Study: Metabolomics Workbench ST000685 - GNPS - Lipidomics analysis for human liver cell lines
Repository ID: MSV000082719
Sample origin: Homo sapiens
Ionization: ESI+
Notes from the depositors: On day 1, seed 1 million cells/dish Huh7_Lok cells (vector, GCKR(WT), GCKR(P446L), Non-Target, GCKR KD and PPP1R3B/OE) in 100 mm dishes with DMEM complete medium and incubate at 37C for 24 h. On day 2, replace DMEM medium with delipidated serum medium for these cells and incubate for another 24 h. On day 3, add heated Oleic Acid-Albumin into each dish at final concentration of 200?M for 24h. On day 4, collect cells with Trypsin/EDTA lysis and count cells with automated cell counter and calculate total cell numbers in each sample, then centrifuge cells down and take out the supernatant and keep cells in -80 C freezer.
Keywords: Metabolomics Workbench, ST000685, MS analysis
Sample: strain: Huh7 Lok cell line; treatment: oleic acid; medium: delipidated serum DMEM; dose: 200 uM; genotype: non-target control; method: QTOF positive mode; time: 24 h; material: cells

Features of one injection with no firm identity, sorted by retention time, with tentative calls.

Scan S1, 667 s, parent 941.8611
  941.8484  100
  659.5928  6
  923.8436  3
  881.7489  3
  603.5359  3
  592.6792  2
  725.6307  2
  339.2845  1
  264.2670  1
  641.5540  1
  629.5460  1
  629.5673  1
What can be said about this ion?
Tentative composition C61H113O6+. Another ion of the same compound would help confirm this. Estimated probability 0.65.
Assigned peaks: m/z 603.5359 C39H71O4+; m/z 629.5460 C41H73O4+; m/z 629.5673 C38H77O6+; m/z 659.5928 C43H79O4+; m/z 923.8436 C61H111O5+ (H2O lost); m/z 941.8484 C61H113O6+ (precursor)

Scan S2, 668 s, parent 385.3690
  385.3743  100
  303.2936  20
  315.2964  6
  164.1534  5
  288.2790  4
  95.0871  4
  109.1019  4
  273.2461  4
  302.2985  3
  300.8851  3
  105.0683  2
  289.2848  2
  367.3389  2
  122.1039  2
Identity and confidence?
Low-mass fragments fit 109.1019 C8H13+.

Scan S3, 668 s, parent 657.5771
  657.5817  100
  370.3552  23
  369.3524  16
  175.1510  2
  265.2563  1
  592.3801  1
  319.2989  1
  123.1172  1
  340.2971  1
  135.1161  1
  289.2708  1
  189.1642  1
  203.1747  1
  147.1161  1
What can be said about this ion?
Tentative formulas, best first: C43H77O4+, score 0.21.

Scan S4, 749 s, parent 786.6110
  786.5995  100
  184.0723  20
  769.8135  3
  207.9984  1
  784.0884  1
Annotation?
Likely the lipid SM 38:4;O3 (C43H81N2O7P, [M+NH4]+). Estimated probability 0.78.
